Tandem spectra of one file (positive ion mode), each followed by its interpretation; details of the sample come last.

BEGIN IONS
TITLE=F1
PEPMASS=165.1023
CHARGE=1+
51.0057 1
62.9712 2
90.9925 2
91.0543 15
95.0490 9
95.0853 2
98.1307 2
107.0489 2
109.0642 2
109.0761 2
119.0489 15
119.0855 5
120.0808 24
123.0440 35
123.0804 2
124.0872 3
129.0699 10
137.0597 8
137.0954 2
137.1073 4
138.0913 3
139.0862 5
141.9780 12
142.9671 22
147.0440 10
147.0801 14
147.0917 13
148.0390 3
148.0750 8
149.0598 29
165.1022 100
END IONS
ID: Likely formula C9H12N2O ([M+H]+, ion C9H13N2O+). Retention time: 0.8 min.

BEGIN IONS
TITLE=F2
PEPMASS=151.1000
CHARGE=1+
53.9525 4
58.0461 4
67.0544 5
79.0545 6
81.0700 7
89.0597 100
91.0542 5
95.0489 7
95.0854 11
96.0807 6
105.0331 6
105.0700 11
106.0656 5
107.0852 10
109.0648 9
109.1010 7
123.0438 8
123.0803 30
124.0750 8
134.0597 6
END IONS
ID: Low-mass fragments fit 123.0803 C8H11O+, 109.1010 C8H13+, 109.0648 C7H9O+, 107.0852 C8H11+, 106.0656 C7H8N+, 105.0700 C8H9+, 96.0807 C6H10N+, 95.0854 C7H11+, 95.0489 C6H7O+, 81.0700 C6H9+, 79.0545 C6H7+. Retention time: 1.0 min.

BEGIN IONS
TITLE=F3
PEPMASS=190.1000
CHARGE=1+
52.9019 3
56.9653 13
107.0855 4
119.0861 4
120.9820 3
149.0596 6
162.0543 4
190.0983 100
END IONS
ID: Low-mass fragments fit 119.0861 C9H11+. Retention time: 1.5 min.

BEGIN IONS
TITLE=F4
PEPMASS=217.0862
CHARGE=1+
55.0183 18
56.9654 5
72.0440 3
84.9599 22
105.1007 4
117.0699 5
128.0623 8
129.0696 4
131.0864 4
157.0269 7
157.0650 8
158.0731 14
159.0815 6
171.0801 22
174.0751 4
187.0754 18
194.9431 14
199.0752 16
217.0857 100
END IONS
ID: Likely formula C13H12O3 ([M+H]+, ion C13H13O3+). Confidence 0.75. Retention time: 1.9 min.
Chance of each structure for C13H12O3 [M+H]+: Nepodin, CC(=O)c1c(C)cc2cccc(O)c2c1O: 0.13; 3-[4-hydroxy-3-[(E)-3-oxobut-1-enyl]phenyl]prop-2-enal, CC(=O)C=Cc1cc(C=CC=O)ccc1O: 0.05; something else: 0.82
Peaks: 55.0183 C3H3O+; 117.0699 C9H9+; 128.0623 C10H8+•; 129.0696 C10H9+ (loss of C3H4O3); 131.0864 C10H11+ (loss of C3H2O3); 157.0650 C11H9O+ (loss of C2H4O2); 158.0731 C11H10O+•; 171.0801 C12H11O+ (loss of CH2O2); 187.0754 C12H11O2+ (loss of CH2O); 199.0752 C13H11O2+ (loss of H2O); 217.0857 C13H13O3+ (precursor)

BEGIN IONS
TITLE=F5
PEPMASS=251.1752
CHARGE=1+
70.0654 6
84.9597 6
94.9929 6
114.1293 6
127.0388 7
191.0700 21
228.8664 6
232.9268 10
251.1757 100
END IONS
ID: Best ion formula, uncertain: C14H23N2O2+. Another ion of the same compound would help confirm this. Retention time: 2.1 min.

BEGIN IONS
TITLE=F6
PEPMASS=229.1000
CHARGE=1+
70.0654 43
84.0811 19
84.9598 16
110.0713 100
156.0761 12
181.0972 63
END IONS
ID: Losses from the precursor: CH4S to 181.0972. Low-mass fragments fit 84.0811 C5H10N+, 70.0654 C4H8N+. Commonly read as 84.0811 (lysine or pipecolate immonium), 70.0654 (proline immonium), though other structures fit. Retention time: 2.1 min.

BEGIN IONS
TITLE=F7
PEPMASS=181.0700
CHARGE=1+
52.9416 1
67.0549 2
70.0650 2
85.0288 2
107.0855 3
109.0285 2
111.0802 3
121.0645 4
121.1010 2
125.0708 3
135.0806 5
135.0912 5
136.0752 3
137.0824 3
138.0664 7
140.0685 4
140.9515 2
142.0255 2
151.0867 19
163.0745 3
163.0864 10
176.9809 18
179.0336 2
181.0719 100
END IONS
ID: Low-mass fragments fit 135.0806 C9H11O+, 125.0708 C6H9N2O+, 121.1010 C9H13+, 111.0802 C7H11O+, 107.0855 C8H11+, 70.0650 C4H8N+. Retention time: 2.3 min.

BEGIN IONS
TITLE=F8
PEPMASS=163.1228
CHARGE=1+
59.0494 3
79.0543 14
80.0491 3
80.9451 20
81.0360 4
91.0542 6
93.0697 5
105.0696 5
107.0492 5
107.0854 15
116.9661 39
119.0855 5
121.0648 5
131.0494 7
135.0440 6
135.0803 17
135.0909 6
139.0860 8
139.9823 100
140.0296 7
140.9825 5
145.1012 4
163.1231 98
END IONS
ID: The ion is C10H15N2+. Another ion of the same compound would help confirm this. Retention time: 2.4 min.

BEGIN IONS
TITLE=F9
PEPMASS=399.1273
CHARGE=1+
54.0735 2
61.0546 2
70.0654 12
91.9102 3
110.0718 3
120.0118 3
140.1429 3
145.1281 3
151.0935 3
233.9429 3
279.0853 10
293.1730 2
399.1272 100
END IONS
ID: [M+Na]+ of C17H20N4O6; best candidate, uncertain: Riboflavin, Cc1cc2nc3c(=O)[nH]c(=O)nc-3n(CC(O)C(O)C(O)CO)c2cc1C. Likely class: Pteridines and derivatives. Another ion of the same compound would help confirm this. Confidence 0.58. Retention time: 2.5 min.
Peaks: 70.0654 C4H8N+; 110.0718 C5H8N3+; 399.1272 C17H20N4NaO6+ (precursor)

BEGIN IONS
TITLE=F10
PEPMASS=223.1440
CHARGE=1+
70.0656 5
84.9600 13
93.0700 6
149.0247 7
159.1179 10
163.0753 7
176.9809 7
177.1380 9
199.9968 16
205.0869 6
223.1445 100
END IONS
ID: Best ion formula, uncertain: C12H19N2O2+. The call may need more than this one scan. Retention time: 2.6 min.

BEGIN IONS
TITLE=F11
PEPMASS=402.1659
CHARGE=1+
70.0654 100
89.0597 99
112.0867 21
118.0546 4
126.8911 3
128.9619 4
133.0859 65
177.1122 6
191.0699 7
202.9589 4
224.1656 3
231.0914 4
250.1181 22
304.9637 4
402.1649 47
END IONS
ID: Formula candidates: C20H24N3O6+ (score 0.88, explains 76%). The first would be C20H23N3O6 as [M+H]+. Assuming C20H24N3O6+: assigned ions: 250.1181 C12H16N3O3+, 191.0699 C11H11O3+, 177.1122 C8H17O4+, 133.0859 C6H13O3+, 112.0867 C5H10N3+, 89.0597 C4H9O2+, 70.0654 C4H8N+. Retention time: 2.7 min.

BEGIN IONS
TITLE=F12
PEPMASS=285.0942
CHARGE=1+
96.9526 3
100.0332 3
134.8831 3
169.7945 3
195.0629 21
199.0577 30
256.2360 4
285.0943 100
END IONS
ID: Best ion formula, uncertain: C11H18NaO7+. Confidence 0.74. Retention time: 2.7 min.
Peaks: 195.0629 C8H12NaO4+ (loss of C3H6O3); 199.0577 C7H12NaO5+ (loss of C4H6O2); 285.0943 C11H18NaO7+ (precursor)

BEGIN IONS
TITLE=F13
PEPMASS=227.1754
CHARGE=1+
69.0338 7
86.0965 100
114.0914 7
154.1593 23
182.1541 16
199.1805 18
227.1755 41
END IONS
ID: [M+H]+ of C12H22N2O2; a weak lead is Cyclo(L-leucyl-leucyl), CC(C)CC1NC(=O)C(CC(C)C)NC1=O or something close to it. Likely class: Carboxylic acids and derivatives. Confidence 0.50. Retention time: 3.5 min.
Chance of each structure for C12H22N2O2 [M+H]+: Cyclo(L-leucyl-leucyl), CC(C)CC1NC(=O)C(CC(C)C)NC1=O: 0.50; Cyclo-(Leu-Ile), CCC(C)C1N=C(O)C(CC(C)C)N=C1O: 0.04; something else: 0.46
Peaks: 69.0338 C4H5O+; 86.0965 C5H12N+; 114.0914 C6H12NO+; 154.1593 C10H20N+ (loss of C2H3NO2); 182.1541 C11H20NO+ (loss of CH3NO); 199.1805 C11H23N2O+ (loss of CO); 227.1755 C12H23N2O2+ (precursor)

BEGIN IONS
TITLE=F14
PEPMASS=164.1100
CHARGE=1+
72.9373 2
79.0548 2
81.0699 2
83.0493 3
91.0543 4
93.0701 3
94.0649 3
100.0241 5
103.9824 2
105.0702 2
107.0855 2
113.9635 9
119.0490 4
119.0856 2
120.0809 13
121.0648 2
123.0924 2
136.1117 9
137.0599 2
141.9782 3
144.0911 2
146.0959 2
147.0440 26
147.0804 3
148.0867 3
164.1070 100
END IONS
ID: No annotation. Retention time: 3.6 min.

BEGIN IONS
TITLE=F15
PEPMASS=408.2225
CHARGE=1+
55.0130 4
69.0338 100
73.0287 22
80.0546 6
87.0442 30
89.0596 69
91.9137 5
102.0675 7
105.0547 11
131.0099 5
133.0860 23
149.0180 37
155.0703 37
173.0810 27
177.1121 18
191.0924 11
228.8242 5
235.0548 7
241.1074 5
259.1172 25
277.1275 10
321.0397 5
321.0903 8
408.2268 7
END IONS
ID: Best ion formula, uncertain: C18H34NO9+. The call may need more than this one scan. Confidence 0.62. Retention time: 3.7 min.
Peaks: 69.0338 C4H5O+; 73.0287 C3H5O2+; 87.0442 C4H7O2+; 89.0596 C4H9O2+; 105.0547 C4H9O3+; 133.0860 C6H13O3+; 155.0703 C8H11O3+; 173.0810 C8H13O4+; 177.1121 C8H17O4+; 191.0924 C8H15O5+; 259.1172 C12H19O6+; 277.1275 C12H21O7+; 408.2268 C18H34NO9+ (precursor)

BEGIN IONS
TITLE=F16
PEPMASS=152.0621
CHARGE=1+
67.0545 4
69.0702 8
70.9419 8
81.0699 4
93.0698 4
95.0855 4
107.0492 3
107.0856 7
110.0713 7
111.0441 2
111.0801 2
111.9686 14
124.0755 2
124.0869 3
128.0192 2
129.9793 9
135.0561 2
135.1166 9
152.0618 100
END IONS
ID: No annotation. Retention time: 3.8 min.

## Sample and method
Organism or sample type: Homo sapiens
Instrument: Q Exactive
Sample metadata: extract: 80% methanol; material: saliva; time: waking
Title: SEED - Saliva Dataset
MassIVE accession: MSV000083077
